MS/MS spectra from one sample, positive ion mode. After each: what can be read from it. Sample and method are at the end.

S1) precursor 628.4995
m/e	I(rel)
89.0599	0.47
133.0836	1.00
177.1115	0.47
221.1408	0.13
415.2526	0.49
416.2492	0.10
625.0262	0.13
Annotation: Likely formula C32H66O10 ([M+NH4]+, ion C32H70NO10+). Class: Organooxygen compounds. Eluted at 508 s.
Peak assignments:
- 89.0599 C4H9O2+
- 177.1115 C8H17O4+
- 221.1408 C13H19NO2+•
- 415.2526 C18H39O10+
- 416.2492 C17H38NO10+
Possible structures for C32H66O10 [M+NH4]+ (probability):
- CCCCCCCCCCCCCCOCCOCCOCCOCCOCCOCCOCCOCCOCCO (0.29)
- CCCCCCCCCCCCC(C)OCCOCCOCCOCCOCCOCCOCCOCCOCCO (in silico) (0.04)
- other (0.67)

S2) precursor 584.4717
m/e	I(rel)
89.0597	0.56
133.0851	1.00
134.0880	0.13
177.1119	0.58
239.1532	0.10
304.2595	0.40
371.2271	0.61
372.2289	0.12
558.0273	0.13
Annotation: [M+NH4]+ of C30H62O9; a weak lead is CCCCCCCCCCCCCCOCCOCCOCCOCCOCCOCCOCCOCCO or something close to it. Class: Organooxygen compounds. Eluted at 509 s.
Peak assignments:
- 89.0597 C4H9O2+
- 133.0851 C6H13O3+
- 177.1119 C8H17O4+
- 371.2271 C16H35O9+
Possible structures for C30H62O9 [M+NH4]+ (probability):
- CCCCCCCCCCCCCCOCCOCCOCCOCCOCCOCCOCCOCCO (0.57)
- other (0.43)

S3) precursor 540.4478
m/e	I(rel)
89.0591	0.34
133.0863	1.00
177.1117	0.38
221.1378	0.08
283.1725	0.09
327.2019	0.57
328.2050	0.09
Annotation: Ion formula C28H62NO8+; adduct and structure open. A better scan would help confirm this. Eluted at 510 s.

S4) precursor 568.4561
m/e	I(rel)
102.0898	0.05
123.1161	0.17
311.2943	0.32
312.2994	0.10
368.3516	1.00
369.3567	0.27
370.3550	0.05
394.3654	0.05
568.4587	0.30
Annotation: Likely formula C33H61NO6 ([M+H]+, ion C33H62NO6+). Eluted at 516 s.
Peak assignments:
- 102.0898 C5H12NO+
- 123.1161 C9H15+
- 311.2943 C20H39O2+
- 368.3516 C23H46NO2+
- 394.3654 C25H48NO2+ (loss of C8H14O4)
- 568.4587 C33H62NO6+ precursor
Possible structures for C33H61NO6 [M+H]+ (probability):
- CCCCCCCCCCCCCCCCCC(=O)OCCN1C(C)(C)CC(OC(=O)CCC(=O)O)CC1(C)C (in silico) (0.21)
- other (0.79)

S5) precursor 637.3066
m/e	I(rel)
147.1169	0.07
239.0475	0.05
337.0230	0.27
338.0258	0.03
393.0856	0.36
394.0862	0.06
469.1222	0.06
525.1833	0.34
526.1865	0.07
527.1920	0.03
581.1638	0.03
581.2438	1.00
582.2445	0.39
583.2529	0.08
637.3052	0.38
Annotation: Ion formula probably C33H51O8P2+. Eluted at 528 s.

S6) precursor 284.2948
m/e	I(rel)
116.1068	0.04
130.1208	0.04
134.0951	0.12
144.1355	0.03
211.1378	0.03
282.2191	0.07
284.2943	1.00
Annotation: Ion formula probably C18H38NO+. Eluted at 530 s.

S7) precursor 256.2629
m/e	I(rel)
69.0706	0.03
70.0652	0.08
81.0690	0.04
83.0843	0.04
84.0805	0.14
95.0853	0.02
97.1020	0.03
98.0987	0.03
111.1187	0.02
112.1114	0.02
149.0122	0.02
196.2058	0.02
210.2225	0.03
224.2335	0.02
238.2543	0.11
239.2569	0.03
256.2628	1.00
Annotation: Likely formula C16H33NO ([M+H]+, ion C16H34NO+). A better scan would help confirm this. Eluted at 555 s.
Peak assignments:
- 70.0652 C4H8N+ (loss of C12H26O)
- 81.0690 C6H9+ (loss of C10H25NO)
- 83.0843 C6H11+ (loss of C10H23NO)
- 84.0805 C5H10N+ (loss of C11H24O)
- 95.0853 C7H11+ (loss of C9H23NO)
- 112.1114 C7H14N+ (loss of C9H20O)
- 196.2058 C13H26N+ (loss of C3H8O)
- 256.2628 C16H34NO+ precursor

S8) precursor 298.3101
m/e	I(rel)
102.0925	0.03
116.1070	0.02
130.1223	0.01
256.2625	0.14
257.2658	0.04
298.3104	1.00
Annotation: [M+H]+ of C19H39NO; a weak lead is N-ethylheptadecanamide, CCCCCCCCCCCCCCCCC(=O)NCC or something close to it. Class: Fatty Acyls. Eluted at 556 s.
Peak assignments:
- 116.1070 C6H14NO+ (loss of C13H26)
- 130.1223 C7H16NO+ (loss of C12H24)
- 256.2625 C16H34NO+ (loss of C3H6)
- 298.3104 C19H40NO+ precursor

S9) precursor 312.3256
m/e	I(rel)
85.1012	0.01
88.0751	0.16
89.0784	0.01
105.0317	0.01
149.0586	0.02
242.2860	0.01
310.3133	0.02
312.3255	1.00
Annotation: Ion formula C20H42NO+; adduct and structure open. A better scan would help confirm this. Eluted at 565 s.
Peak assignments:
- 85.1012 C6H13+
- 88.0751 C4H10NO+
- 312.3255 C20H42NO+ precursor

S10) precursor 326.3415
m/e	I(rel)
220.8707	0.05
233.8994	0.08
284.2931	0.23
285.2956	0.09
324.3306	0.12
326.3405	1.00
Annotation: Ion formula C21H44NO+; adduct and structure open. A better scan would help confirm this. Eluted at 590 s.

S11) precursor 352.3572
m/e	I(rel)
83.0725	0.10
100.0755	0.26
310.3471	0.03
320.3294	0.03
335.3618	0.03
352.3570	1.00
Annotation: Ion formula probably C23H46NO+. Eluted at 592 s.
Peak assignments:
- 100.0755 C5H10NO+
- 310.3471 C21H44N+ (loss of C2H2O)
- 320.3294 C22H42N+ (loss of CH4O)
- 352.3570 C23H46NO+ precursor

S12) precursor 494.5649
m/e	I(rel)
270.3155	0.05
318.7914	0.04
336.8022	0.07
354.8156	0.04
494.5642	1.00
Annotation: Ion formula probably C34H72N+. Eluted at 653 s.

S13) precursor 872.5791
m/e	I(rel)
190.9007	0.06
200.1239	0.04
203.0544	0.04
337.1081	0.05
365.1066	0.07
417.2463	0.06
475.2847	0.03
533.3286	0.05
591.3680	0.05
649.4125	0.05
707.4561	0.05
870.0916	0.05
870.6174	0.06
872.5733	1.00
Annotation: Ion formula probably C50H83NO9P+. A better scan would help confirm this. Eluted at 658 s.

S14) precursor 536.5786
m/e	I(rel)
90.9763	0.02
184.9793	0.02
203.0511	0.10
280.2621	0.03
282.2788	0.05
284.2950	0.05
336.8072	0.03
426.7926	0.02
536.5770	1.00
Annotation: Ion formula probably C36H74NO+. A better scan would help confirm this. Eluted at 697 s.

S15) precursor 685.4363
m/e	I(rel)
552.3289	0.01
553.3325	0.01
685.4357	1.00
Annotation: Ion formula C42H63NaO4P+; adduct and structure open. Another ion of the same compound would help confirm this. Eluted at 710 s.

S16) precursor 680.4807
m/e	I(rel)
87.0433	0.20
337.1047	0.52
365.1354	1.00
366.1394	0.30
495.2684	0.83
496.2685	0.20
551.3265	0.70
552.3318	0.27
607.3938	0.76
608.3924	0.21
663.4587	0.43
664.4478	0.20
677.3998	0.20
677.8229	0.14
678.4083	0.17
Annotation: Ion formula probably C42H67NO4P+. A better scan would help confirm this. Eluted at 711 s.

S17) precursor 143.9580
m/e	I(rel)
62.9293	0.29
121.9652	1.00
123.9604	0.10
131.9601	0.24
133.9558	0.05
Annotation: Reads as inorganic or metal-containing ion. Eluted at 716 s.

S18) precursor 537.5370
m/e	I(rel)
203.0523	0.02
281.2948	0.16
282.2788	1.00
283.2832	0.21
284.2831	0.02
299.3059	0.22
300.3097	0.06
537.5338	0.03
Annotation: [M+H]+ of C34H68N2O2; a weak lead is N-[2-(hexadecanoylamino)ethyl]hexadecanamide, CCCCCCCCCCCCCCCC(=O)NCCNC(=O)CCCCCCCCCCCCCCC or something close to it. Eluted at 718 s.
Peak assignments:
- 281.2948 C18H37N2+
- 282.2788 C18H36NO+
- 299.3059 C18H39N2O+
- 537.5338 C34H69N2O2+ precursor
Possible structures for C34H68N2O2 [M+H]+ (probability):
- N-[2-(hexadecanoylamino)ethyl]hexadecanamide, CCCCCCCCCCCCCCCC(=O)NCCNC(=O)CCCCCCCCCCCCCCC (0.68)
- other (0.32)

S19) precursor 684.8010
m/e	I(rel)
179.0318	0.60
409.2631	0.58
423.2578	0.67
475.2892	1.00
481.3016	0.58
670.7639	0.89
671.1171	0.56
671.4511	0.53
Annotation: Reads as inorganic or metal-containing ion. A better scan would help confirm this. Eluted at 719 s.

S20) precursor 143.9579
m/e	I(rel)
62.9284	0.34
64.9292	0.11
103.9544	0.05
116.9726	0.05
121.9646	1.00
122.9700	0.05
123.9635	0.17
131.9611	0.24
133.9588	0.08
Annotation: Reads as inorganic or metal-containing ion. Eluted at 748 s.

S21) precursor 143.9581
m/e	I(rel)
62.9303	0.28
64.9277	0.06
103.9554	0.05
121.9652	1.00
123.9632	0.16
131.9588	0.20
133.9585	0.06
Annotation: Reads as inorganic or metal-containing ion. Eluted at 777 s.

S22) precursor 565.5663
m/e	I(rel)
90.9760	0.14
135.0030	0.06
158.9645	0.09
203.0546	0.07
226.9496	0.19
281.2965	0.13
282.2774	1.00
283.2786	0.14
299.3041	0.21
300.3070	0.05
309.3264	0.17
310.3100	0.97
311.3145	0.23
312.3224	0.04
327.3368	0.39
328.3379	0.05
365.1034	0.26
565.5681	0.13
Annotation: [M+H]+ of C36H72N2O2; a weak lead is N-[2-(hexadecanoylamino)ethyl]octadecanamide, CCCCCCCCCCCCCCCCCC(=O)NCCNC(=O)CCCCCCCCCCCCCCC or something close to it. Eluted at 787 s.
Peak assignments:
- 282.2774 C18H36NO+
- 299.3041 C18H39N2O+
- 309.3264 C20H41N2+
- 310.3100 C20H40NO+
- 312.3224 C20H42NO+
- 327.3368 C20H43N2O+
- 565.5681 C36H73N2O2+ precursor
Possible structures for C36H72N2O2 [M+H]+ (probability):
- N-[2-(hexadecanoylamino)ethyl]octadecanamide, CCCCCCCCCCCCCCCCCC(=O)NCCNC(=O)CCCCCCCCCCCCCCC (0.62)
- other (0.38)

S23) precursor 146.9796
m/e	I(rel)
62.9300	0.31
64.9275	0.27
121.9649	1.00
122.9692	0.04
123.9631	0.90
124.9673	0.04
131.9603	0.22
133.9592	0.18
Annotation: Reads as inorganic or metal-containing ion. Eluted at 788 s.

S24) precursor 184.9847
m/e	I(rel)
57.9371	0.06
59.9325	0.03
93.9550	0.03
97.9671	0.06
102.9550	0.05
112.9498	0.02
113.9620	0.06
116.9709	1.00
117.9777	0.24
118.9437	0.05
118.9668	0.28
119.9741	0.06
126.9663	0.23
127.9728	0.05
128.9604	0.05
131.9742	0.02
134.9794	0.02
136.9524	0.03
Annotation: Reads as inorganic or metal-containing ion. Eluted at 794 s.

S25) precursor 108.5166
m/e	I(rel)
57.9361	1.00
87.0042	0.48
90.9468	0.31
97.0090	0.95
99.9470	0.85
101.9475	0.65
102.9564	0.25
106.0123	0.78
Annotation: Reads as inorganic or metal-containing ion. A better scan would help confirm this. Eluted at 794 s.

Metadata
Source given for the study: food metagenome
Instrument: maXis
Sample: method: C18 reverse phase UHPLC, ESI positive, Bruker maXis impact HD; material: beverage; extract: ethanol-water (9:1); food category: beverage_alcoholic; setting: liquid
Dataset: GFOP - Food - Beverage - Data set 1
Tags: GFOP, Food, Beverage, FoodOmics, untargeted metabolomics
Repository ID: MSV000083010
